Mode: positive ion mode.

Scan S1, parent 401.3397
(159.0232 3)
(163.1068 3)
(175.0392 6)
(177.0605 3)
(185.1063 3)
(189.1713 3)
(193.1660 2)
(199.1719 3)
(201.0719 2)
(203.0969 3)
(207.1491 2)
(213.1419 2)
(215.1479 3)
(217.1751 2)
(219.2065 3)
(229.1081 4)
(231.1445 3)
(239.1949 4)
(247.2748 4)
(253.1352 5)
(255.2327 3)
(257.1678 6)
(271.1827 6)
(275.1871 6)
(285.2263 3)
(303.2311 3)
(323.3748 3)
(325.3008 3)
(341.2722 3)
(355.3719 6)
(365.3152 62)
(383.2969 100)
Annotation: The ion is C27H45O2+. A better scan would help confirm this. Some main peaks are unassigned, so the spectrum may be mixed. Retention time: 30.7 min.

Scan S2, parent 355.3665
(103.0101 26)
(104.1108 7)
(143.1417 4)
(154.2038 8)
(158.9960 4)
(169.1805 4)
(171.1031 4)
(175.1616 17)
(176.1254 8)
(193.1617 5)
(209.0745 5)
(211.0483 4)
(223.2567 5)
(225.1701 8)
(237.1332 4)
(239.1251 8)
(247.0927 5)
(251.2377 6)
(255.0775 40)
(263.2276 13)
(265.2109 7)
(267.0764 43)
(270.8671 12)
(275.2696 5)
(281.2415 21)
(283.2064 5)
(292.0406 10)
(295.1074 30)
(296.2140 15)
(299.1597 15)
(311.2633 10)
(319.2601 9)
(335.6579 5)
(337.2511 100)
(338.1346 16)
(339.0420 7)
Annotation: Reads as siloxane background ion. A better scan would help confirm this. Estimated probability 0.93. Retention time: 30.8 min.

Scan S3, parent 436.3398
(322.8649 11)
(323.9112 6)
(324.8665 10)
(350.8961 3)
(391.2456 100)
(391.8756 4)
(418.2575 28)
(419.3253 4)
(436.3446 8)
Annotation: Tentative composition C26H46NO4+. A better scan would help confirm this. Some main peaks are unassigned, so the spectrum may be mixed. Retention time: 30.8 min.

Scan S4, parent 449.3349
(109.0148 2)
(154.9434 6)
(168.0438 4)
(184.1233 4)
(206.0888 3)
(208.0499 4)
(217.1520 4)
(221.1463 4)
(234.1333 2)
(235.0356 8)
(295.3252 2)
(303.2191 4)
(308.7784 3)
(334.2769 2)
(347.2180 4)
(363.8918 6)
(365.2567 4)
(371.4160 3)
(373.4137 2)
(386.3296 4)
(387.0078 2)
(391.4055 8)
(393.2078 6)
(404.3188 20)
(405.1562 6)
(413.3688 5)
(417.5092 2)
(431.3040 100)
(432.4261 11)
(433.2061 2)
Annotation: Tentative composition C26H45N2O4+. A better scan would help confirm this. Retention time: 30.9 min.

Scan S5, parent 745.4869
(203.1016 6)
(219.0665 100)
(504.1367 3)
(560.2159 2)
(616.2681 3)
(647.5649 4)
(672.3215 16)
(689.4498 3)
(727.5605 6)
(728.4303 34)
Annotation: Likely formula C44H61N3O6 ([M+NH4]+, ion C44H65N4O6+). Another ion of the same compound would help confirm this. Estimated probability 0.74. Retention time: 31.1 min.
Annotated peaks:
219.0665: C13H7N4+
203.1016: C8H15N2O4+

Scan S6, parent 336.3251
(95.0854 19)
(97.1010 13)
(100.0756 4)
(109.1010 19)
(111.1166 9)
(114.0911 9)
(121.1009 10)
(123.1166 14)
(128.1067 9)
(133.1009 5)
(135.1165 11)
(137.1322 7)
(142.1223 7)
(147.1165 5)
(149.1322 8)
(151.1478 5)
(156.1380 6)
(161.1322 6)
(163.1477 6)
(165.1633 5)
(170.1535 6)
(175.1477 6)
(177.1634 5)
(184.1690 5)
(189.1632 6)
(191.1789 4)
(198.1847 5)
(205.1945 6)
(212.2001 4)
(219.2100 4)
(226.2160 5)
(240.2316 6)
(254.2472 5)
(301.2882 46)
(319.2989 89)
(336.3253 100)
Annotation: The ion is C22H42NO+. Estimated probability 0.99. Retention time: 31.1 min.
Annotated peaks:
336.3253: precursor
319.2989: C22H39O+ (NH3 lost)
301.2882: C22H37+ (H2O + NH3 lost)
254.2472: C16H32NO+ (C6H10 lost)
240.2316: C15H30NO+ (C7H12 lost)
226.2160: C14H28NO+ (C8H14 lost)
219.2100: C16H27+ (C6H15NO lost)
212.2001: C13H26NO+ (C9H16 lost)
205.1945: C15H25+ (C7H17NO lost)
198.1847: C12H24NO+ (C10H18 lost)
191.1789: C14H23+ (C8H19NO lost)
184.1690: C11H22NO+ (C11H20 lost)
177.1634: C13H21+ (C9H21NO lost)
175.1477: C13H19+ (C9H23NO lost)
170.1535: C10H20NO+ (C12H22 lost)
165.1633: C12H21+ (C10H21NO lost)
163.1477: C12H19+ (C10H23NO lost)
161.1322: C12H17+ (C10H25NO lost)
156.1380: C9H18NO+ (C13H24 lost)
151.1478: C11H19+ (C11H23NO lost)
149.1322: C11H17+ (C11H25NO lost)
147.1165: C11H15+ (C11H27NO lost)
142.1223: C8H16NO+ (C14H26 lost)
137.1322: C10H17+ (C12H25NO lost)
135.1165: C10H15+
133.1009: C10H13+
128.1067: C7H14NO+
123.1166: C9H15+
121.1009: C9H13+
114.0911: C6H12NO+
111.1166: C8H15+
109.1010: C8H13+
100.0756: C5H10NO+
97.1010: C7H13+
95.0854: C7H11+

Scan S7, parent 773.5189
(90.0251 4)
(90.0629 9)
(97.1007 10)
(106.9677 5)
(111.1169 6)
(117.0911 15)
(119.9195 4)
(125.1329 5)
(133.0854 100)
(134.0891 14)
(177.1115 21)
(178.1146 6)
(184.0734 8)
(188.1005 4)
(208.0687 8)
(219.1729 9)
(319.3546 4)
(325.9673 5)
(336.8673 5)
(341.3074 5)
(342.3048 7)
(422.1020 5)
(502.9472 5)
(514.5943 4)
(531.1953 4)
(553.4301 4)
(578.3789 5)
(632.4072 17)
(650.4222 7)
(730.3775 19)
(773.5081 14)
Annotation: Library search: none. No confident formula. Fragments with one fitting formula: 133.0854 C6H13O3+, 117.0911 C6H13O2+, 111.1169 C8H15+, 97.1007 C7H13+. Often a marker: 133.0854 (polyethylene glycol unit); isomers are possible. Retention time: 31.1 min.

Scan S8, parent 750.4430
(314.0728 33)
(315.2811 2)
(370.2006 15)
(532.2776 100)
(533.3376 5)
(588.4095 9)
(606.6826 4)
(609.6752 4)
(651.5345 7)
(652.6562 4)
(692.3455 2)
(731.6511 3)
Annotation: Likely formula C44H61N3O6 ([M+Na]+, ion C44H61N3NaO6+). A better scan would help confirm this. Estimated probability 0.80. Retention time: 31.2 min.
Annotated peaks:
370.2006: C22H28NO4+
314.0728: C13H13N3NaO5+
Structure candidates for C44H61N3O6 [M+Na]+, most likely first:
CC(C)(C)c1cc(Cn2c(=O)n(Cc3cc(C(C)(C)C)c(O)c(C(C)(C)C)c3)c(=O)n(Cc3cc(C(C)(C)C)c(O)c(C(C)(C)C)c3)c2=O)ccc1O, p=17%
none of these, p=83%

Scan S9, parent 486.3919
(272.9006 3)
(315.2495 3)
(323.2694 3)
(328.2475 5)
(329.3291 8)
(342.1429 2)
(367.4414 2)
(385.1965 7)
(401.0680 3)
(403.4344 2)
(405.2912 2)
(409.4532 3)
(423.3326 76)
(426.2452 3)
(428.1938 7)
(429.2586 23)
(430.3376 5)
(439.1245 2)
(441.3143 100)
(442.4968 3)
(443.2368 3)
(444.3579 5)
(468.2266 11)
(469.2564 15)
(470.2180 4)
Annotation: Tentative composition C31H52NO3+. A better scan would help confirm this. Some main peaks are unassigned, so the spectrum may be mixed. Retention time: 31.3 min.

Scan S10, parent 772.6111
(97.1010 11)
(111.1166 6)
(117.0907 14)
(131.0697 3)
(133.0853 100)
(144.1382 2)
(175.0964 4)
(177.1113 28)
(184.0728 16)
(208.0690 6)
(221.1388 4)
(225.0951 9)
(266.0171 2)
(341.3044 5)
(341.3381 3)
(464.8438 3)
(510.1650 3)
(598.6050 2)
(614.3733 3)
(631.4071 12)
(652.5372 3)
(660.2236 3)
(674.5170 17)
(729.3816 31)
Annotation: [M+NH4]+ of C40H82O12; a weak lead is CCCCCCCCCCCCCCCCCCOCCOCCOCCOCCOCCOCCOCCOCCOCCOCCOCCO or something close to it. Class: Organooxygen compounds. Estimated probability 0.56. Retention time: 31.3 min.
Annotated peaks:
674.5170: C37H72NO9+ (C3H14O3 lost)
341.3044: C21H41O3+
184.0728: C9H12O4+•
177.1113: C8H17O4+
133.0853: C6H13O3+
117.0907: C6H13O2+
111.1166: C8H15+
97.1010: C7H13+
Structure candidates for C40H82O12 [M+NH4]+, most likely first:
CCCCCCCCCCCCCCCCCCOCCOCCOCCOCCOCCOCCOCCOCCOCCOCCOCCO, p=56%
none of these, p=44%

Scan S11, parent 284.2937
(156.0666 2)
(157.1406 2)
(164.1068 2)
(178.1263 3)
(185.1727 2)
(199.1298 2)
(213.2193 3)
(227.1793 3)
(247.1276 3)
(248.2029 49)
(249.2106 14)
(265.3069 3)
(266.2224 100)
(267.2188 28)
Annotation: Tentative composition C18H38NO+. Some main peaks are unassigned, so the spectrum may be mixed. Retention time: 31.4 min.

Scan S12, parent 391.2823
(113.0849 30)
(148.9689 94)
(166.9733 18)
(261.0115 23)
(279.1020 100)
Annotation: Tentative composition C24H39O4+. A better scan would help confirm this. Some main peaks are unassigned, so the spectrum may be mixed. Retention time: 31.5 min.

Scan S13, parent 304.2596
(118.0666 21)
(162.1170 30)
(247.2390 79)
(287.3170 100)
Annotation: Tentative composition C18H35NNaO+. Retention time: 31.5 min.

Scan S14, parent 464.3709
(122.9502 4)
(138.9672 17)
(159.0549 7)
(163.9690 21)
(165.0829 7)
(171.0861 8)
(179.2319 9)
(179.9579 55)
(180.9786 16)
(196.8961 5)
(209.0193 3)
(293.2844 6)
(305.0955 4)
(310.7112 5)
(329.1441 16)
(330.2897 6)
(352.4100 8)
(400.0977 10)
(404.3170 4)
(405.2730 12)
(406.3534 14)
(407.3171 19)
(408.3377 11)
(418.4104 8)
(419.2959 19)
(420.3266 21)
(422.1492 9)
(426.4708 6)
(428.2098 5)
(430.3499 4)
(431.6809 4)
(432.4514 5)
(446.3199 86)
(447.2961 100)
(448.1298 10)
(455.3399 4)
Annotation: Tentative composition C28H50NO4+. A better scan would help confirm this. Some main peaks are unassigned, so the spectrum may be mixed. Retention time: 31.6 min.

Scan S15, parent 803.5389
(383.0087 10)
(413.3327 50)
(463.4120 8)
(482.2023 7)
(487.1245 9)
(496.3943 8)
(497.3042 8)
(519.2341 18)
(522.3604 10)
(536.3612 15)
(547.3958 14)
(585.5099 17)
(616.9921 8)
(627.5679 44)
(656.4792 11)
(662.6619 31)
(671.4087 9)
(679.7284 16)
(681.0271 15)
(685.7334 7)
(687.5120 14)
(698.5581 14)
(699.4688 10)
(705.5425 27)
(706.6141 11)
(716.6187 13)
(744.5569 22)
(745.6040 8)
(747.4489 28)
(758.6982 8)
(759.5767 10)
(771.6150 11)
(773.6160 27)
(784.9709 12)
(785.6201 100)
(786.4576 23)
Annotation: Tentative composition C48H76NaO8+. A better scan would help confirm this. Retention time: 31.6 min.

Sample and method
Organism or sample type: Mus musculus
MS platform: LTQ Orbitrap Velos
Sample metadata: treatment: mock (PBS); material: brain cortex; strain: C57BL/6J; method: LC-MS/MS lipidomics, positive mode, C18 150 mm; time: 4 days; extract: MPLEx chloroform/methanol, lipid phase
Data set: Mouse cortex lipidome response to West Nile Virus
